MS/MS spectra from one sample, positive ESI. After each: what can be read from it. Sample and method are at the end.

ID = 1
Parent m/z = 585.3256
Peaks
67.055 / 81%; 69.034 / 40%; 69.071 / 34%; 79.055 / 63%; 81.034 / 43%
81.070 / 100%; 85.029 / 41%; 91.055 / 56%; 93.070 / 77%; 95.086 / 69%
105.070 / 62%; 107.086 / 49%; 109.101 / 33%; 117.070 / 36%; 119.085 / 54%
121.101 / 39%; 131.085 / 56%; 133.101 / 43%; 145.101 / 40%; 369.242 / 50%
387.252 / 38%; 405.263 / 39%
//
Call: Best ion formula, uncertain: C30H49O11+. CE 27.5.
Peaks: 405.263 C24H37O5+ loss of C6H12O6 | 145.101 C11H13+ | 133.101 C10H13+ | 131.085 C10H11+ | 121.101 C9H13+ | 119.085 C9H11+ | 117.070 C9H9+ | 109.101 C8H13+ | 107.086 C8H11+ | 105.070 C8H9+ | 95.086 C7H11+ | 93.070 C7H9+ | 91.055 C7H7+ | 85.029 C4H5O2+ | 81.070 C6H9+ | 81.034 C5H5O+ | 79.055 C6H7+ | 69.071 C5H9+ | 69.034 C4H5O+ | 67.055 C5H7+

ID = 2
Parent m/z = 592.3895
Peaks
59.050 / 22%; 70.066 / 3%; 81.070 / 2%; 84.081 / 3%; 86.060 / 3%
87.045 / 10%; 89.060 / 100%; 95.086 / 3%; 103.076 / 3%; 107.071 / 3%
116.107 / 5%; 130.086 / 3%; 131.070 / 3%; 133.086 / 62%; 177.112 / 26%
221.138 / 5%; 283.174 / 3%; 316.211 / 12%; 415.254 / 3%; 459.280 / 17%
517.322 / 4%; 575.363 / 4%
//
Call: C26H58NO13+; most likely C26H54O13 as [M+NH4]+. No structure assigned. Likely class: Organooxygen compounds. CE 27.5.
Ranked candidates for C26H54O13 [M+NH4]+: CCOCCOCCOCCOCCOCCOCCOCCOCCOCCOCCOCCOCCO: 0.30 | OCCOCCOCCOCCOCCOCCCCOCCOCCOCCOCCOCCOCCO: 0.05 | not listed: 0.65
Peaks: 459.280 C20H43O11+ loss of C6H15NO2 | 316.211 C16H30NO5+ | 221.138 C10H21O5+ | 177.112 C8H17O4+ | 133.086 C6H13O3+ | 89.060 C4H9O2+ | 87.045 C4H7O2+ | 59.050 C3H7O+

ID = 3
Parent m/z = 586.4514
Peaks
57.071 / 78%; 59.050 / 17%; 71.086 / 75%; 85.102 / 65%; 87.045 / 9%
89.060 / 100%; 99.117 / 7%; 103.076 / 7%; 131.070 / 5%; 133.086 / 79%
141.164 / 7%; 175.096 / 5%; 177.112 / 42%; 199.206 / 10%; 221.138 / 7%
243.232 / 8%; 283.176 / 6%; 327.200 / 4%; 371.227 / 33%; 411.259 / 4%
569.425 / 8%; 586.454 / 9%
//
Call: [M+NH4]+ of C29H60O10; a weak lead is CCCCCCCCCCCOCCOCCOCCOCCOCCOCCOCCOCCOCCO or something close to it. CE 27.5.
Ranked candidates for C29H60O10 [M+NH4]+: CCCCCCCCCCCOCCOCCOCCOCCOCCOCCOCCOCCOCCO: 0.60 | not listed: 0.40
Peaks: 586.454 C29H64NO10+ precursor | 569.425 C29H61O10+ loss of NH3 | 371.227 C16H35O9+ | 283.176 C12H27O7+ | 243.232 C15H31O2+ | 221.138 C10H21O5+ | 199.206 C13H27O+ | 177.112 C8H17O4+ | 175.096 C8H15O4+ | 141.164 C10H21+ | 133.086 C6H13O3+ | 131.070 C6H11O3+ | 103.076 C5H11O2+ | 99.117 C7H15+ | 89.060 C4H9O2+ | 87.045 C4H7O2+ | 85.102 C6H13+ | 71.086 C5H11+ | 59.050 C3H7O+ | 57.071 C4H9+

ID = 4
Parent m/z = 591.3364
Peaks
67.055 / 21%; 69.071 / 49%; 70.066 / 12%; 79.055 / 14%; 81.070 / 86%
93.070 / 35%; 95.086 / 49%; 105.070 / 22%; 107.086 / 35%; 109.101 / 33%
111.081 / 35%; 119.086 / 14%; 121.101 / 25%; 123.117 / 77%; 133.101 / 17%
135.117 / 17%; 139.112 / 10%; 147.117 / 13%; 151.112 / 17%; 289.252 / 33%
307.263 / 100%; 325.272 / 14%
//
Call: By mass alone: 151.112 C10H15O+, 147.117 C11H15+, 139.112 C9H15O+, 135.117 C10H15+, 133.101 C10H13+, 123.117 C9H15+, 121.101 C9H13+, 119.086 C9H11+, 111.081 C7H11O+, 109.101 C8H13+, 107.086 C8H11+, 105.070 C8H9+, 95.086 C7H11+, 93.070 C7H9+, 81.070 C6H9+, 79.055 C6H7+, 69.071 C5H9+, 67.055 C5H7+. Formula: undetermined. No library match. CE 27.5.

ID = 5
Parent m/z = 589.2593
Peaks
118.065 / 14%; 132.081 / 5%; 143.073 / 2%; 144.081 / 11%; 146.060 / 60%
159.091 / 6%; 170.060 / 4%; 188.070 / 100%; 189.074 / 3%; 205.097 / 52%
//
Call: By mass alone: 159.091 C10H11N2+, 144.081 C10H10N+, 118.065 C8H8N+. Ranked ion formulas (unconfirmed): C26H41N2O13+ (score 0.38, explains 94%). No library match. CE 27.5.

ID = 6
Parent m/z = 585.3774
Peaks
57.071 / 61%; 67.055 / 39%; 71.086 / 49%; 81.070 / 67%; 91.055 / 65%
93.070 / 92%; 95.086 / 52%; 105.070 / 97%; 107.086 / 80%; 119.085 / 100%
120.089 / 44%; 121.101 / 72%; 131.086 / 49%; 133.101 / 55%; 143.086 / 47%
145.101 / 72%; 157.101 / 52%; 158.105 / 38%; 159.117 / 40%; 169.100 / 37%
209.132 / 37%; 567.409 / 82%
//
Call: Ranked ion formulas (unconfirmed): C35H53O7+ (score 0.72, explains 77%). Top candidate: [M+H]+ of C35H52O7. Under C35H53O7+: main product ions: 209.132 C16H17+, 169.100 C13H13+, 159.117 C12H15+, 157.101 C12H13+, 145.101 C11H13+, 143.086 C11H11+, 133.101 C10H13+, 131.086 C10H11+, 121.101 C9H13+, 119.085 C9H11+, 107.086 C8H11+, 105.070 C8H9+, 95.086 C7H11+, 93.070 C7H9+, 91.055 C7H7+, 81.070 C6H9+, 71.086 C5H11+, 67.055 C5H7+, 57.071 C4H9+. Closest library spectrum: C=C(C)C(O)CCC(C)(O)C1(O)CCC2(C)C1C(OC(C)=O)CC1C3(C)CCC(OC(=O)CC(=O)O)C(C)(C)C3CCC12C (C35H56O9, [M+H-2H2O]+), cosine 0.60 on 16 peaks; too weak to name it. CE 27.5.

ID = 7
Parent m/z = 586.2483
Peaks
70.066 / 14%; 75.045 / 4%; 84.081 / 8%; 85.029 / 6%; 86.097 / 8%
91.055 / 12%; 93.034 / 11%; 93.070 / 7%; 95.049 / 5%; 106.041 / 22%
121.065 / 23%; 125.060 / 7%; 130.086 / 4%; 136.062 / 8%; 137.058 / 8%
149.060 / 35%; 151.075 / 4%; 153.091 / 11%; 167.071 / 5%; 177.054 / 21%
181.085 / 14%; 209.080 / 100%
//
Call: Ranked ion formulas (unconfirmed): C27H40NO13+ (score 0.87, explains 92%). Under C27H40NO13+: peaks explained: 209.080 C11H13O4+, 181.085 C10H13O3+, 177.054 C10H9O3+, 167.071 C9H11O3+, 153.091 C9H13O2+, 151.075 C9H11O2+, 149.060 C9H9O2+, 125.060 C7H9O2+, 121.065 C8H9O+, 95.049 C6H7O+, 93.070 C7H9+, 93.034 C6H5O+, 91.055 C7H7+, 85.029 C4H5O2+, 75.045 C3H7O2+. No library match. CE 27.5.

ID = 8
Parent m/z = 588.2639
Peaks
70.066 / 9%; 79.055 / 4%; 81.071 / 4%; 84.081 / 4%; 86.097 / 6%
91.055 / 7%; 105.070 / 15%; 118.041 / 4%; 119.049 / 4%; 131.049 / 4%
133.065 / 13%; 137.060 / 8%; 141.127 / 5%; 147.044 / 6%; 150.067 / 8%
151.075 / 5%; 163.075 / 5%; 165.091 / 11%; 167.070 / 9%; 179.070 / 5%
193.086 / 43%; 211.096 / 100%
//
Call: [M+NH4]+ of C27H38O13; a weak lead is COc1cc(C(O)C(CO)Oc2c(OC)cc(CCCO)cc2OC)ccc1OC1OC(CO)C(O)C(O)C1O or something close to it. Likely class: Lignan glycosides. CE 27.5.
Peaks: 211.096 C11H15O4+ | 193.086 C11H13O3+ | 179.070 C10H11O3+ | 167.070 C9H11O3+ | 165.091 C10H13O2+ | 163.075 C10H11O2+ | 151.075 C9H11O2+ | 147.044 C9H7O2+ | 141.127 C9H17O+ | 137.060 C8H9O2+ | 133.065 C9H9O+ | 119.049 C8H7O+ | 105.070 C8H9+ | 91.055 C7H7+ | 79.055 C6H7+

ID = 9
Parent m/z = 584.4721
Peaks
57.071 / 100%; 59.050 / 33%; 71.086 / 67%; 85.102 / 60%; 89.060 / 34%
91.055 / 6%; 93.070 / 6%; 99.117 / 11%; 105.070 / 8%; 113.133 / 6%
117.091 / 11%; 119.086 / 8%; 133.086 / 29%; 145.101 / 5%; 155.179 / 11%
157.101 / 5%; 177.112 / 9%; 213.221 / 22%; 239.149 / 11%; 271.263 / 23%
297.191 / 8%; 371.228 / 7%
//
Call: C30H66NO9+; most likely C30H62O9 as [M+NH4]+. No structure assigned. Likely class: Organooxygen compounds. CE 27.5.
Ranked candidates for C30H62O9 [M+NH4]+: CCCCCCCCCCOCC(C)OCC(C)OCC(C)OCC(C)OCCOCCOCCOCCO (in silico): 0.22 | not listed: 0.78
Peaks: 371.228 C16H35O9+ | 297.191 C13H29O7+ | 271.263 C17H35O2+ | 239.149 C10H23O6+ | 213.221 C14H29O+ | 177.112 C8H17O4+ | 157.101 C12H13+ | 155.179 C11H23+ | 145.101 C11H13+ | 133.086 C6H13O3+ | 119.086 C9H11+ | 117.091 C6H13O2+ | 113.133 C8H17+ | 105.070 C8H9+ | 99.117 C7H15+ | 93.070 C7H9+ | 91.055 C7H7+ | 89.060 C4H9O2+ | 85.102 C6H13+ | 71.086 C5H11+ | 59.050 C3H7O+ | 57.071 C4H9+

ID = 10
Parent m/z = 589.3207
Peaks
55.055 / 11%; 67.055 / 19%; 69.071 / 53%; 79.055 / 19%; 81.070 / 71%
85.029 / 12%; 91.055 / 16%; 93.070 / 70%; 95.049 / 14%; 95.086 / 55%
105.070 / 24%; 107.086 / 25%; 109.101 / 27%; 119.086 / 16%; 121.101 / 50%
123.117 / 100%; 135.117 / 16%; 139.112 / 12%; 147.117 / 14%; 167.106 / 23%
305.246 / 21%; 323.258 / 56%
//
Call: Ranked ion formulas (unconfirmed): C29H49O12+ (score 0.74, explains 92%). Under C29H49O12+: fragment formulas: 323.258 C20H35O3+, 167.106 C10H15O2+, 147.117 C11H15+, 139.112 C9H15O+, 135.117 C10H15+, 123.117 C9H15+, 121.101 C9H13+, 119.086 C9H11+, 109.101 C8H13+, 107.086 C8H11+, 105.070 C8H9+, 95.086 C7H11+, 95.049 C6H7O+, 93.070 C7H9+, 91.055 C7H7+, 85.029 C4H5O2+, 81.070 C6H9+, 79.055 C6H7+, 69.071 C5H9+, 67.055 C5H7+, 55.055 C4H7+. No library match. CE 27.5.

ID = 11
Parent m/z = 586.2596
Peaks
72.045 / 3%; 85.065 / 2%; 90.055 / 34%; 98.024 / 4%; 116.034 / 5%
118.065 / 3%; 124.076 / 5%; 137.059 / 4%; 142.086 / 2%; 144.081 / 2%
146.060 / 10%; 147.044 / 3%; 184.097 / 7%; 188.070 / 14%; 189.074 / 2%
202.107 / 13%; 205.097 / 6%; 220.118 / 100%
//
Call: By mass alone: 116.034 C4H6NO3+, 90.055 C3H8NO2+. Ranked ion formulas (unconfirmed): C26H40N3O12+ (score 0.09, explains 95%). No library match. CE 27.5.

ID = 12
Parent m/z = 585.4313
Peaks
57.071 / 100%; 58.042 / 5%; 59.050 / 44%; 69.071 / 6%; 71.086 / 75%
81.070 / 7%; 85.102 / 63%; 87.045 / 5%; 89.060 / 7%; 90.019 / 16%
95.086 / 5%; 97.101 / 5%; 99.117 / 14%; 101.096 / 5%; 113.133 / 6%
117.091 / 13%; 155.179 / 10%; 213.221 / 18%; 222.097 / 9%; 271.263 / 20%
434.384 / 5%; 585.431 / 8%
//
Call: By mass alone: 155.179 C11H23+, 117.091 C6H13O2+, 113.133 C8H17+, 101.096 C6H13O+, 99.117 C7H15+, 89.060 C4H9O2+, 87.045 C4H7O2+, 85.102 C6H13+, 81.070 C6H9+, 71.086 C5H11+. Formula: undetermined. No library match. CE 27.5.

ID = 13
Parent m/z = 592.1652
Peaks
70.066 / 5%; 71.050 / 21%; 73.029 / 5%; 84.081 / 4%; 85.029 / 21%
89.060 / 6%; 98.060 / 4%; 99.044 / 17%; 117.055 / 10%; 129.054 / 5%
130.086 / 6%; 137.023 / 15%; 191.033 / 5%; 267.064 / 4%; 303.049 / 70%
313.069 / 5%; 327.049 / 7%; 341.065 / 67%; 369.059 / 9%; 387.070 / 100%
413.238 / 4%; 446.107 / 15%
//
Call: Best ion formula, uncertain: C27H30NO14+. CE 27.5.
Peaks: 446.107 C18H22O13+• | 387.070 C19H15O9+ | 341.065 C18H13O7+ | 327.049 C17H11O7+ | 303.049 C15H11O7+ | 191.033 C10H7O4+ | 137.023 C7H5O3+ | 130.086 C6H12NO2+ | 129.054 C6H9O3+ | 117.055 C5H9O3+ | 99.044 C5H7O2+ | 89.060 C4H9O2+ | 85.029 C4H5O2+ | 73.029 C3H5O2+ | 71.050 C4H7O+ | 70.066 C4H8N+

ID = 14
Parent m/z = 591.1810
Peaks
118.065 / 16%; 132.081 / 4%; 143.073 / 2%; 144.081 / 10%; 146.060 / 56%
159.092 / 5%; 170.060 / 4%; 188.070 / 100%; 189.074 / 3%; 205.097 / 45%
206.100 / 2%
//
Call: By mass alone: 159.092 C10H11N2+, 144.081 C10H10N+, 118.065 C8H8N+. Formula: undetermined. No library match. CE 27.5.

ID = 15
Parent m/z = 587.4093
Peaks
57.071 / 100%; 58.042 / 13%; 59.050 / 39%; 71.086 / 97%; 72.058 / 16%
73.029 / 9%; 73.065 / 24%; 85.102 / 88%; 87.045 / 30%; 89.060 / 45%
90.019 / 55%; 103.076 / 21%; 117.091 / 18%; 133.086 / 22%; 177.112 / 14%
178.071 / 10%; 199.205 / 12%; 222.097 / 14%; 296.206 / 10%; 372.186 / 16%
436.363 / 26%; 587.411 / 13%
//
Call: By mass alone: 133.086 C6H13O3+, 117.091 C6H13O2+, 103.076 C5H11O2+, 89.060 C4H9O2+, 87.045 C4H7O2+, 85.102 C6H13+, 73.065 C4H9O+, 73.029 C3H5O2+, 71.086 C5H11+. Often a marker: 133.086 (polyethylene glycol unit), 89.060 (polyethylene glycol unit); isomers are possible. Formula: undetermined. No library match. CE 27.5.

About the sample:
Organism listed for the study: Pithecellobium dulce
Mass spectrometer: Q Exactive
Data set: Reference metabolome of Pithecellobium dulce, several tissues, redundant spectra removed
